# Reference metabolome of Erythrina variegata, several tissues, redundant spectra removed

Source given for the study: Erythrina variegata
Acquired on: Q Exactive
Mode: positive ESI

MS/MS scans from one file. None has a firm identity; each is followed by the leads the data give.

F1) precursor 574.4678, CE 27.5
Intense: m/z 539.4306 [C32H59O6+ loss of H2O + NH3] 481.3893 [C29H53O5+ loss of C3H11NO2] 81.0706 [C6H9+] 67.0551 [C5H7+] 57.0708 [C4H9+]
Moderate: m/z 313.2738 [C19H37O3+] 301.2008 [C16H29O5+] 95.0861 [C7H11+] 71.0863 [C5H11+] 71.0500 [C4H7O+]
ID: Tentative composition C32H64NO7+.

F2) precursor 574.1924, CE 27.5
Intense: m/z 326.1388 [C19H20NO4+] 188.0708 [C11H10NO2+]
Moderate: m/z 574.1923 [C28H32NO12+ precursor] 310.1075 [C18H16NO4+] 156.0445 [C10H6NO+] 128.0497 [C9H6N+]
Faint: m/z 530.2026 [C27H32NO10+ loss of CO2] 282.1129 189.0786
ID: Tentative composition C28H32NO12+. (p = 0.74)

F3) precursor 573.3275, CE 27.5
Intense: m/z 307.2637 [C20H35O2+] 289.2527 [C20H33O+] 127.0392 [C6H7O3+] 109.1016 [C8H13+] 95.0861 [C7H11+] 85.0291 [C4H5O2+] 81.0706 [C6H9+] 81.0342 [C5H5O+] 69.0707 [C5H9+] 69.0343 [C4H5O+]
ID: C29H49O11+; most likely C29H48O11 as [M+H]+. No structure assigned. (p = 0.89)

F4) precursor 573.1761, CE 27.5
Intense: m/z 151.0391 [C8H7O3+]
Moderate: m/z 449.1234 [C25H21O8+] 285.0759 [C16H13O5+] 163.0392 [C9H7O3+]
Faint: m/z 431.1131 [C25H19O7+] 325.0706 [C18H13O6+] 297.0756 [C17H13O5+] 281.0809 [C17H13O4+] 269.0811 [C16H13O4+] 95.0498 [C6H7O+]
ID: Tentative composition C32H29O10+. (p = 0.89)

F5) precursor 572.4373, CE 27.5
Intense: m/z 177.1124 [C8H17O4+] 133.0862 [C6H13O3+] 89.0604 [C4H9O2+] 85.1019 [C6H13+] 71.0864 [C5H11+] 57.0708 [C4H9+]
Moderate: m/z 371.2279 [C16H35O9+] 185.1904 [C12H25O+] 87.0448 [C4H7O2+] 59.0501 [C3H7O+]
ID: [M+NH4]+ of C28H58O10; a weak lead is CCCCCCCCCCOCCOCCOCCOCCOCCOCCOCCOCCOCCO or something close to it. Likely class: Organooxygen compounds. (p = 0.52).
Candidates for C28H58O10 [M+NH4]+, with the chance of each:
  CCCCCCCCCCOCCOCCOCCOCCOCCOCCOCCOCCOCCO: 52%
  CC(C)CCCCCCCOCCOCCOCCOCCOCCOCCOCCOCCOCCO: 4%
  none of these: 44%

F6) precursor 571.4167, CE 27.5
Intense: m/z 85.1019 [C6H13+] 71.0864 [C5H11+] 59.0501 [C3H7O+] 57.0708 [C4H9+]
Moderate: m/z 213.2215 [C14H29O+] 155.1795 [C11H23+] 117.0914 [C6H13O2+] 99.1173 [C7H15+] 90.0193 89.0603
ID: Tentative composition C30H60NaO8+. This spectrum alone may not be enough to confirm it. (p = 0.69).
Candidates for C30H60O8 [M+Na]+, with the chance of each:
  CCCCCCCCCCCCCCCCCC(=O)OCCOCCOCCOCCOCCOCCO: 11%
  none of these: 89%

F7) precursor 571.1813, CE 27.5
Intense: m/z 323.1278 [C20H19O4+] 267.0652 [C16H11O4+]
Faint: m/z 239.0700
ID: Tentative composition C29H31O12+. (p = 0.86)

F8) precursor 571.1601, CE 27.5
Intense: m/z 151.0390 [C8H7O3+]
Moderate: m/z 297.0758 [C17H13O5+]
Faint: m/z 421.1284 [C24H21O7+] 95.0498 [C6H7O+]
ID: Tentative composition C32H27O10+. (p = 0.85).
Candidates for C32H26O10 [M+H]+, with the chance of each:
  Oc1cc(CCc2cc3c(cc2-c2cc4c(cc2CCc2cc(O)c5c(c2)OCO5)OCO4)OCO3)cc2c1OCO2: 14%
  none of these: 86%

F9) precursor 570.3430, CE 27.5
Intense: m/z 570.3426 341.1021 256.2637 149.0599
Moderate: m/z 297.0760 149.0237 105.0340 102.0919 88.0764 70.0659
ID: Ranked ion formulas (unconfirmed): C33H48NO7+ (82% of fragment height). Assuming C33H48NO7+: assigned ions: 341.1021 C19H17O6+, 297.0760 C17H13O5+, 256.2637 C16H34NO+, 149.0599 C9H9O2+, 149.0237 C8H5O3+, 105.0340 C7H5O+, 102.0919 C5H12NO+, 88.0764 C4H10NO+, 70.0659 C4H8N+. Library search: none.

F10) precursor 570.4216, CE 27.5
Intense: m/z 133.0861 [C6H13O3+] 89.0603 [C4H9O2+] 85.1019 [C6H13+] 73.0292 [C3H5O2+] 71.0863 [C5H11+] 57.0708 [C4H9+]
Moderate: m/z 570.4223 [C28H60NO10+ precursor] 327.2014 [C14H31O8+] 177.1123 [C8H17O4+] 59.0500 [C3H7O+]
ID: C28H60NO10+; most likely C28H56O10 as [M+NH4]+. No structure assigned. (p = 0.86).
Candidates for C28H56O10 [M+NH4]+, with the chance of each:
  CCCCCCCCCCCC(=O)OCCOCCOCCOCCOCCOCCOCCOCCO: 25%
  none of these: 75%

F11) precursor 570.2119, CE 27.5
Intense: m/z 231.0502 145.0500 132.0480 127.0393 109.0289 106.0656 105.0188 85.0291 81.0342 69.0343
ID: Ranked ion formulas (unconfirmed): C33H32NO8+ (81% of fragment height); C25H36N3O10S+ (90% of fragment height). Assuming C33H32NO8+: assigned ions: 231.0502 C9H11O7+, 145.0500 C6H9O4+, 127.0393 C6H7O3+, 109.0289 C6H5O2+, 106.0656 C7H8N+, 105.0188 C3H5O4+, 85.0291 C4H5O2+, 81.0342 C5H5O+, 69.0343 C4H5O+. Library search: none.

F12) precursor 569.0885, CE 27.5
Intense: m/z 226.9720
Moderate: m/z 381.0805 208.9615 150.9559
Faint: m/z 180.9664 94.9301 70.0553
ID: Reads as inorganic or metal-containing ion. (p = 0.80)

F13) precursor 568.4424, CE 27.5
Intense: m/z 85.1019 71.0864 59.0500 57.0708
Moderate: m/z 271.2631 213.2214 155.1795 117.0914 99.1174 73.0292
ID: Fragments with one fitting formula: 155.1795 C11H23+, 117.0914 C6H13O2+, 99.1174 C7H15+, 85.1019 C6H13+. No formula scored well. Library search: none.

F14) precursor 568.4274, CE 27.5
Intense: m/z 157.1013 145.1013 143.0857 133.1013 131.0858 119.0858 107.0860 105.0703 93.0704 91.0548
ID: Fragments with one fitting formula: 157.1013 C12H13+, 145.1013 C11H13+, 143.0857 C11H11+, 133.1013 C10H13+, 131.0858 C10H11+, 119.0858 C9H11+, 107.0860 C8H11+, 105.0703 C8H9+, 93.0704 C7H9+, 91.0548 C7H7+. Possible markers: 91.0548 (benzyl or tropylium). Ranked ion formulas (unconfirmed): C36H59NO2P+ (100% of fragment height). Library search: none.

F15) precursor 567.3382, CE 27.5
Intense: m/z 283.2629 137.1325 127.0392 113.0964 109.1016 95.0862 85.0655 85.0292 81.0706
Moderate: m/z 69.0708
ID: Ranked ion formulas (unconfirmed): C27H51O12+ (83% of fragment height). Top candidate: [M+H]+ of C27H50O12. Assuming C27H51O12+: fragment formulas: 283.2629 C18H35O2+, 137.1325 C10H17+, 127.0392 C6H7O3+, 113.0964 C7H13O+, 109.1016 C8H13+, 95.0862 C7H11+, 85.0655 C5H9O+, 85.0292 C4H5O2+, 81.0706 C6H9+, 69.0708 C5H9+. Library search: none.
